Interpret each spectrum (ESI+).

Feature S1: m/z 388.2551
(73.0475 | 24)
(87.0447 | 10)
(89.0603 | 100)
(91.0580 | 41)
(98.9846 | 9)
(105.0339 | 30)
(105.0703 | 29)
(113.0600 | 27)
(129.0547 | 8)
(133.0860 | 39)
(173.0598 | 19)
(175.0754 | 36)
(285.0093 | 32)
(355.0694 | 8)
By mass alone: 113.0600 C6H9O2+, 105.0703 C8H9+, 89.0603 C4H9O2+, 87.0447 C4H7O2+. Commonly read as 89.0603 (polyethylene glycol unit), though other structures fit. Formula: undetermined. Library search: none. It comes off at 10.8 min.

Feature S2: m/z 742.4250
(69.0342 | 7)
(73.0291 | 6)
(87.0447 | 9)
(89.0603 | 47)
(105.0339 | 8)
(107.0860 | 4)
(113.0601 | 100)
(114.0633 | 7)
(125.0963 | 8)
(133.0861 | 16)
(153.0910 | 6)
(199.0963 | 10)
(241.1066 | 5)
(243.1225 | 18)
By mass alone: 125.0963 C8H13O+, 113.0601 C6H9O2+, 89.0603 C4H9O2+, 87.0447 C4H7O2+, 73.0291 C3H5O2+, 69.0342 C4H5O+. Commonly read as 89.0603 (polyethylene glycol unit), though other structures fit. Formula: undetermined. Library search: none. It comes off at 10.9 min.

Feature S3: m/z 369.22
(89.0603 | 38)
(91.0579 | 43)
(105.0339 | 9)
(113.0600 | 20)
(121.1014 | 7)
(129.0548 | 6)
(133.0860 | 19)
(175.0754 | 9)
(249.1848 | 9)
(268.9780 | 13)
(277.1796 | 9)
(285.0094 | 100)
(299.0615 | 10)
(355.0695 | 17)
Reads as siloxane background ion. Confidence 0.95. It comes off at 11.1 min.

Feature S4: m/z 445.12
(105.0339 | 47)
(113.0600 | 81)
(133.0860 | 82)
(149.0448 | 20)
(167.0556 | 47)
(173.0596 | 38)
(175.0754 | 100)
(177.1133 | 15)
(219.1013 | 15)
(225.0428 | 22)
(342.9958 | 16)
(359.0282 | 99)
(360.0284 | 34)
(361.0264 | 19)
By mass alone: 113.0600 C6H9O2+. Formula: undetermined. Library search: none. It comes off at 10.9 min.

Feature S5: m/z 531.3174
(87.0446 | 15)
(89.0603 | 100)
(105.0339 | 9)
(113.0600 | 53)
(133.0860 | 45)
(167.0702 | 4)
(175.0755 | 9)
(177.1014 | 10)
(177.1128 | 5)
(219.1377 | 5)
By mass alone: 113.0600 C6H9O2+, 89.0603 C4H9O2+, 87.0446 C4H7O2+. Commonly read as 89.0603 (polyethylene glycol unit), though other structures fit. Formula: undetermined. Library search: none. It comes off at 10.9 min.

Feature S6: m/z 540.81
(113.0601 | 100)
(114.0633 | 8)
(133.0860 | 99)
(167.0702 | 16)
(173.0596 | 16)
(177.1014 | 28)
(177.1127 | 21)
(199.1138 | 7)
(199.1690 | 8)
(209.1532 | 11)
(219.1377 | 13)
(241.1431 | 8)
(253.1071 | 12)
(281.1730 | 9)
By mass alone: 113.0601 C6H9O2+. Formula: undetermined. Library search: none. It comes off at 10.9 min.

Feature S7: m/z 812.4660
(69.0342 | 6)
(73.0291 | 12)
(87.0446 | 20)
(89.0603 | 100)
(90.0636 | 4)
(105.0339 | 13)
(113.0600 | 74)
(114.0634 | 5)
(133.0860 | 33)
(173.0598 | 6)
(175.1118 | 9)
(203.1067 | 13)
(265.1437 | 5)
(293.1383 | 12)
By mass alone: 113.0600 C6H9O2+, 89.0603 C4H9O2+, 87.0446 C4H7O2+, 73.0291 C3H5O2+, 69.0342 C4H5O+. Commonly read as 89.0603 (polyethylene glycol unit), though other structures fit. Formula: undetermined. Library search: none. It comes off at 10.9 min.

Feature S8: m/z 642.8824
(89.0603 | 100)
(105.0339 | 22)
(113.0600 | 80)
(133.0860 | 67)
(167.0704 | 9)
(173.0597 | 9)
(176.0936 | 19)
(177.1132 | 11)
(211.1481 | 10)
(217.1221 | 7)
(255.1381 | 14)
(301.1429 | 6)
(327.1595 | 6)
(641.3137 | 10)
By mass alone: 113.0600 C6H9O2+, 89.0603 C4H9O2+. Commonly read as 89.0603 (polyethylene glycol unit), though other structures fit. Formula: undetermined. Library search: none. It comes off at 10.9 min.

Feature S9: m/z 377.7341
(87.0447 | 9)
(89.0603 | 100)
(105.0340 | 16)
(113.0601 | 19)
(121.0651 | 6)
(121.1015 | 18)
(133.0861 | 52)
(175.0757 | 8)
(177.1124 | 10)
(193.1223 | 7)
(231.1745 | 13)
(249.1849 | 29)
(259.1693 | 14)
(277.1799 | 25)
By mass alone: 121.1015 C9H13+, 121.0651 C8H9O+, 113.0601 C6H9O2+, 89.0603 C4H9O2+, 87.0447 C4H7O2+. Commonly read as 89.0603 (polyethylene glycol unit), though other structures fit. Formula: undetermined. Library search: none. It comes off at 11.1 min.

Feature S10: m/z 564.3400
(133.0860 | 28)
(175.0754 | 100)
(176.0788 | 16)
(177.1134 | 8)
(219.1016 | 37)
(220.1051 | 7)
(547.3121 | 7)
Formula: undetermined. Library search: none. It comes off at 11.0 min.

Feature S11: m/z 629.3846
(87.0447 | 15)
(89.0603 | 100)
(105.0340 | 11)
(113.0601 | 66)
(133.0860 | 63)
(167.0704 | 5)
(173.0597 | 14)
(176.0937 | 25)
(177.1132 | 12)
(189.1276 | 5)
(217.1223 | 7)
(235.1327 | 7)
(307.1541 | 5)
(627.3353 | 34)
By mass alone: 113.0601 C6H9O2+, 89.0603 C4H9O2+, 87.0447 C4H7O2+. Commonly read as 89.0603 (polyethylene glycol unit), though other structures fit. Formula: undetermined. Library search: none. It comes off at 10.8 min.

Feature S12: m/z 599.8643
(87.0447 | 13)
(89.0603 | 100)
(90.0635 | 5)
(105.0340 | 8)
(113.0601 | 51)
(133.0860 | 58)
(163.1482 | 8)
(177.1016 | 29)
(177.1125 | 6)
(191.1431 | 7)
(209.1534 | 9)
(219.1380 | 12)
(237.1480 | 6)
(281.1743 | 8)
By mass alone: 113.0601 C6H9O2+, 89.0603 C4H9O2+, 87.0447 C4H7O2+. Commonly read as 89.0603 (polyethylene glycol unit), though other structures fit. Formula: undetermined. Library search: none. It comes off at 10.9 min.

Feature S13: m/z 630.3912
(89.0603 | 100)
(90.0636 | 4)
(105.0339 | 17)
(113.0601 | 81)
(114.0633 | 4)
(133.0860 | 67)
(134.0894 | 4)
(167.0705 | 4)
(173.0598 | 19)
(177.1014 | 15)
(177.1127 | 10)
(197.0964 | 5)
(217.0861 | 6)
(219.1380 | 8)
By mass alone: 113.0601 C6H9O2+, 89.0603 C4H9O2+. Commonly read as 89.0603 (polyethylene glycol unit), though other structures fit. Formula: undetermined. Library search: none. It comes off at 11.0 min.

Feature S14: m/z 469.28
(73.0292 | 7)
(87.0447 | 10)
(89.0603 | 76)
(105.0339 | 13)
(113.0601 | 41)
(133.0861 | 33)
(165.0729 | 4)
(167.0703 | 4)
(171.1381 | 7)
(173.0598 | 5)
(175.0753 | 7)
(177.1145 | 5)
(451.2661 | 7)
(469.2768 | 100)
By mass alone: 113.0601 C6H9O2+, 89.0603 C4H9O2+, 87.0447 C4H7O2+, 73.0292 C3H5O2+. Commonly read as 89.0603 (polyethylene glycol unit), though other structures fit. Formula: undetermined. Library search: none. It comes off at 10.8 min.

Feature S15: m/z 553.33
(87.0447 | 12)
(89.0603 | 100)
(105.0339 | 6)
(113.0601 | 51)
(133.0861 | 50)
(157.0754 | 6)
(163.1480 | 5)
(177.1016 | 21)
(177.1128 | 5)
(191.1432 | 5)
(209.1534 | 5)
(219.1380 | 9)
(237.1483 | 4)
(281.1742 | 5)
By mass alone: 113.0601 C6H9O2+, 89.0603 C4H9O2+, 87.0447 C4H7O2+. Commonly read as 89.0603 (polyethylene glycol unit), though other structures fit. Formula: undetermined. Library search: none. It comes off at 10.9 min.

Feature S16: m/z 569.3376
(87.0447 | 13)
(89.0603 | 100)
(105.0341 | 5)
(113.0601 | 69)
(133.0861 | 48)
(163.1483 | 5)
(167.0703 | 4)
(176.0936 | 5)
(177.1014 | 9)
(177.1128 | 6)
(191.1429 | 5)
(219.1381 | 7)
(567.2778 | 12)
By mass alone: 113.0601 C6H9O2+, 89.0603 C4H9O2+, 87.0447 C4H7O2+. Commonly read as 89.0603 (polyethylene glycol unit), though other structures fit. Formula: undetermined. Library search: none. It comes off at 10.8 min.

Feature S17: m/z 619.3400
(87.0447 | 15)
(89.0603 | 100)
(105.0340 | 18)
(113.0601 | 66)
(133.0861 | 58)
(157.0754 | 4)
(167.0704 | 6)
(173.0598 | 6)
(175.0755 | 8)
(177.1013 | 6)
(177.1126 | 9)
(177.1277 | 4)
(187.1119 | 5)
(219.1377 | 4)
By mass alone: 113.0601 C6H9O2+, 89.0603 C4H9O2+, 87.0447 C4H7O2+. Commonly read as 89.0603 (polyethylene glycol unit), though other structures fit. Formula: undetermined. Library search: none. It comes off at 11.0 min.

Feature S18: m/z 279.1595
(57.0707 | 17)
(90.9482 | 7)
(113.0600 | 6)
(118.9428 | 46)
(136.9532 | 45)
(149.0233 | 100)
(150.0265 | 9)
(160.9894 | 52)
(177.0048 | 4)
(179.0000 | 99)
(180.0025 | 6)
By mass alone: 113.0600 C6H9O2+, 57.0707 C4H9+. Formula: undetermined. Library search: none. It comes off at 10.9 min.

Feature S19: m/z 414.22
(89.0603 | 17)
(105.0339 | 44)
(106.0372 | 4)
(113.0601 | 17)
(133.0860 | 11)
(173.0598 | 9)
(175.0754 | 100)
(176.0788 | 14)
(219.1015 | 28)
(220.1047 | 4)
By mass alone: 113.0601 C6H9O2+, 89.0603 C4H9O2+. Commonly read as 89.0603 (polyethylene glycol unit), though other structures fit. Formula: undetermined. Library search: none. It comes off at 10.8 min.

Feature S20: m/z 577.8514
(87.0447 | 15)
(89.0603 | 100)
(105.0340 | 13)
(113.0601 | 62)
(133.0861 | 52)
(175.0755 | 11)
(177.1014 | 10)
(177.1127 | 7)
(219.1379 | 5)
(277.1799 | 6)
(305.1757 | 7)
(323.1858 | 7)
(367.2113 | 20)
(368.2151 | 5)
By mass alone: 113.0601 C6H9O2+, 89.0603 C4H9O2+, 87.0447 C4H7O2+. Commonly read as 89.0603 (polyethylene glycol unit), though other structures fit. Formula: undetermined. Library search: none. It comes off at 11.0 min.

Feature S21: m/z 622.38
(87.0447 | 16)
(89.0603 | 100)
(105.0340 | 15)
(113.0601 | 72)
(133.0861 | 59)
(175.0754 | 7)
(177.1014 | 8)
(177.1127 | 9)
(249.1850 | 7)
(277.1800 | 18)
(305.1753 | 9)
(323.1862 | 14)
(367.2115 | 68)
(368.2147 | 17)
By mass alone: 113.0601 C6H9O2+, 89.0603 C4H9O2+, 87.0447 C4H7O2+. Commonly read as 89.0603 (polyethylene glycol unit), though other structures fit. Formula: undetermined. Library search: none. It comes off at 11.1 min.

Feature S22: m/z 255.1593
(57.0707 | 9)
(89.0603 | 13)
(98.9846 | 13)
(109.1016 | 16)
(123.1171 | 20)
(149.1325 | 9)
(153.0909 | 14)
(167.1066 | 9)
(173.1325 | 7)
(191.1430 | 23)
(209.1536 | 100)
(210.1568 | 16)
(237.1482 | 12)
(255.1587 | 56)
By mass alone: 123.1171 C9H15+, 109.1016 C8H13+, 89.0603 C4H9O2+, 57.0707 C4H9+. Formula: undetermined. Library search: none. It comes off at 10.9 min.

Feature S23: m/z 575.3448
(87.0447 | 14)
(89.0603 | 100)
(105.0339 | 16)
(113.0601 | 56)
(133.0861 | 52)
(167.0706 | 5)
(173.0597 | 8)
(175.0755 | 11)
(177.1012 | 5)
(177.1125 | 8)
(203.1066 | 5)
By mass alone: 113.0601 C6H9O2+, 89.0603 C4H9O2+, 87.0447 C4H7O2+. Commonly read as 89.0603 (polyethylene glycol unit), though other structures fit. Formula: undetermined. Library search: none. It comes off at 11.0 min.

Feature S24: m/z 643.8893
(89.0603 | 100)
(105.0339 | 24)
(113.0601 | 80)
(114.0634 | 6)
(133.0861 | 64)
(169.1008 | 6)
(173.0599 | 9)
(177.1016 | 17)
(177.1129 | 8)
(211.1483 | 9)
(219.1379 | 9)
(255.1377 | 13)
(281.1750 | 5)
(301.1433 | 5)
By mass alone: 113.0601 C6H9O2+, 89.0603 C4H9O2+. Commonly read as 89.0603 (polyethylene glycol unit), though other structures fit. Formula: undetermined. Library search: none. It comes off at 11.1 min.

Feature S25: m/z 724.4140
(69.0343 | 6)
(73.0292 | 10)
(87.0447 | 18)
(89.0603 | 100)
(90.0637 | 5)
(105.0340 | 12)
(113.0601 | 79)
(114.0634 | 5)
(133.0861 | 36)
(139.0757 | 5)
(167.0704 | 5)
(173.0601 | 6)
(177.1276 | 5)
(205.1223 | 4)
By mass alone: 113.0601 C6H9O2+, 89.0603 C4H9O2+, 87.0447 C4H7O2+, 73.0292 C3H5O2+, 69.0343 C4H5O+. Commonly read as 89.0603 (polyethylene glycol unit), though other structures fit. Formula: undetermined. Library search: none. It comes off at 11.1 min.

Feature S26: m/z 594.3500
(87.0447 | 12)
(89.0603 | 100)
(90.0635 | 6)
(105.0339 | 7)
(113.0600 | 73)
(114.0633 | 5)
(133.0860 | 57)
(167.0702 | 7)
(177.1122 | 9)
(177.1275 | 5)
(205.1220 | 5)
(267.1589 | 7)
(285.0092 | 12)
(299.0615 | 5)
By mass alone: 113.0600 C6H9O2+, 89.0603 C4H9O2+, 87.0447 C4H7O2+. Commonly read as 89.0603 (polyethylene glycol unit), though other structures fit. Formula: undetermined. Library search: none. It comes off at 10.9 min.

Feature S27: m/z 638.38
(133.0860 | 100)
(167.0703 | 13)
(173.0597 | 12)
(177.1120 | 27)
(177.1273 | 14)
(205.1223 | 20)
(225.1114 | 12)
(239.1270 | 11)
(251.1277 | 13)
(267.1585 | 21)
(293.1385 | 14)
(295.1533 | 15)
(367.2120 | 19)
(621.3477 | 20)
Formula: undetermined. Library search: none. It comes off at 10.9 min.

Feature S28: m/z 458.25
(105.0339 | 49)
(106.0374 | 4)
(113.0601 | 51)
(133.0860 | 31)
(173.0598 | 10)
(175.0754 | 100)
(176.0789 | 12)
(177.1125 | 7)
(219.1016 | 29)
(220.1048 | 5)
By mass alone: 113.0601 C6H9O2+. Formula: undetermined. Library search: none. It comes off at 10.9 min.

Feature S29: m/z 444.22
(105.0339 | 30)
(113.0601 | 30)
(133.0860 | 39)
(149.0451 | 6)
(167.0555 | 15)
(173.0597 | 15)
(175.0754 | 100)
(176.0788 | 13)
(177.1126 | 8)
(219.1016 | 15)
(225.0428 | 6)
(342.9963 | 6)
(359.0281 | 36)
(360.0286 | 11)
By mass alone: 113.0601 C6H9O2+. Formula: undetermined. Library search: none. It comes off at 10.9 min.

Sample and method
Sample origin: Theonella swinhoei
MS platform: Q Exactive
Study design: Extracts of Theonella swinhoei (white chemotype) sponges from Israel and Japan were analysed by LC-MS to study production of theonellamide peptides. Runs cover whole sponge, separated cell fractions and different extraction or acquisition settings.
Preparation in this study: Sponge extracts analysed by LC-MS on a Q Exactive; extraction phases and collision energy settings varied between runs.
Data set: Theonella swinhoei (white chemotype)
